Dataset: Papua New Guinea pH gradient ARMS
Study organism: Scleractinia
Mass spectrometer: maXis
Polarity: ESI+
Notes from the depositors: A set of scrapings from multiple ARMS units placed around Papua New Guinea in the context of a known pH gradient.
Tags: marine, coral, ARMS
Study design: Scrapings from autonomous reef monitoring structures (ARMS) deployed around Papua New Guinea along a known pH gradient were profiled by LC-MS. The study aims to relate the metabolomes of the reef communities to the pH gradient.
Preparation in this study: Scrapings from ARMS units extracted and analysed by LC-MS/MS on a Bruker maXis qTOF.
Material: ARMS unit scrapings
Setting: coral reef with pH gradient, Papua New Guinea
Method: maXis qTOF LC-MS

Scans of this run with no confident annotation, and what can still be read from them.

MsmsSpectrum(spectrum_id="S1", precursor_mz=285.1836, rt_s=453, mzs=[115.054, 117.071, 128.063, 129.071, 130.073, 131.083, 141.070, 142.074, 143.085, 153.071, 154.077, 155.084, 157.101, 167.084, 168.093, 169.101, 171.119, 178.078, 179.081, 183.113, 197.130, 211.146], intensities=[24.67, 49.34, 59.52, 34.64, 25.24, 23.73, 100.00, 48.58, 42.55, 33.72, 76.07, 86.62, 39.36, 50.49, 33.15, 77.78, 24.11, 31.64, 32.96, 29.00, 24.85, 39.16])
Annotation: Best ion formula, uncertain: C19H25O2+.
Assigned peaks: 115.054 = C9H7+; 117.071 = C9H9+; 129.071 = C10H9+; 131.083 = C10H11+; 141.070 = C11H9+; 143.085 = C11H11+; 153.071 = C12H9+; 155.084 = C12H11+; 157.101 = C12H13+; 167.084 = C13H11+; 169.101 = C13H13+; 197.130 = C15H17+ (C4H8O2 lost); 211.146 = C16H19+ (C3H6O2 lost)

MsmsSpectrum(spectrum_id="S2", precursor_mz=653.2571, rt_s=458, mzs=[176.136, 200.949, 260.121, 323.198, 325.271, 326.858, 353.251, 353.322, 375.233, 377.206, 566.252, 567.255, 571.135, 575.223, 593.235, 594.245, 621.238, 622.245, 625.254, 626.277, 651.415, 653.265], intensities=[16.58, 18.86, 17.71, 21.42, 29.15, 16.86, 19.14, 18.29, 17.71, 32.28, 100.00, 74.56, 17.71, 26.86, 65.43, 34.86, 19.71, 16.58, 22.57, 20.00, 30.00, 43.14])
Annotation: Best ion formula, uncertain: C33H42NaO12+.
Assigned peaks: 200.949 = C2HO11+; 567.255 = C30H40NaO9+ (C3H2O3 lost); 625.254 = C32H42NaO11+ (CO lost)

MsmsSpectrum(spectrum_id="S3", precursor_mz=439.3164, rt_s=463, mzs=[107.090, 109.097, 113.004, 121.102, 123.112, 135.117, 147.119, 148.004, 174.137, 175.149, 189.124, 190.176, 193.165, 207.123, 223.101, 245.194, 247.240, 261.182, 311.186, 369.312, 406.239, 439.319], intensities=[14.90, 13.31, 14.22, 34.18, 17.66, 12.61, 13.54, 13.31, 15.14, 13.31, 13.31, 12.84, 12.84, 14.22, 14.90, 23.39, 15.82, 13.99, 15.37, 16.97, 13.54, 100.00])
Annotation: Best ion formula, uncertain: C27H44NaO3+.

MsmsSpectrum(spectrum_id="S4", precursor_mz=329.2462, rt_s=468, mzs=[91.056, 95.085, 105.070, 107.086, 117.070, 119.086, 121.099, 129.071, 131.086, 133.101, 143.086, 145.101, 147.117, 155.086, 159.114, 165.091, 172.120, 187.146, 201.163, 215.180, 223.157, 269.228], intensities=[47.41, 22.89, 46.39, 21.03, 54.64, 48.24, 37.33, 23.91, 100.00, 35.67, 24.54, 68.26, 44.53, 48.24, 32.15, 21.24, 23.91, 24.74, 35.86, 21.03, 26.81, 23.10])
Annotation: Best ion formula, uncertain: C22H33O2+.
Assigned peaks: 95.085 = C7H11+; 105.070 = C8H9+; 107.086 = C8H11+; 117.070 = C9H9+; 119.086 = C9H11+; 121.099 = C9H13+; 129.071 = C10H9+; 131.086 = C10H11+; 133.101 = C10H13+; 143.086 = C11H11+; 145.101 = C11H13+; 147.117 = C11H15+; 155.086 = C12H11+; 165.091 = C10H13O2+; 187.146 = C14H19+; 201.163 = C15H21+; 215.180 = C16H23+; 269.228 = C20H29+ (C2H4O2 lost)

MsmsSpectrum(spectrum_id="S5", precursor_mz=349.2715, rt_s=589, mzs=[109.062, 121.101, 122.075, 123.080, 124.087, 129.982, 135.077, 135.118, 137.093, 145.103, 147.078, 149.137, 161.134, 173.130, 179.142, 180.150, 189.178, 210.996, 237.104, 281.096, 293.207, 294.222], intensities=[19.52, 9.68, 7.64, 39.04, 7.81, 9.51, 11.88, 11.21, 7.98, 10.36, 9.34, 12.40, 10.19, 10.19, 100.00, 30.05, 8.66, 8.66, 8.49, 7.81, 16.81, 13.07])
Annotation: Best ion formula, uncertain: C22H37O3+. A better scan would help confirm this.
Assigned peaks: 121.101 = C9H13+; 123.080 = C8H11O+; 145.103 = C11H13+; 147.078 = C10H11O+; 179.142 = C12H19O+; 293.207 = C18H29O3+ (C4H8 lost)
Possible structures for C22H36O3 [M+H]+ (probability): 12,15-Epoxy-13,14-dimethyleicosa-10,12,14-trienoic acid, CCCCCc1oc(C=CCCCCCCCCC(=O)O)c(C)c1C, p=0.05; CCCC=Cc1oc(CCCCCCCCCCC(=O)O)c(C)c1C, p=0.04; something else, p=0.91
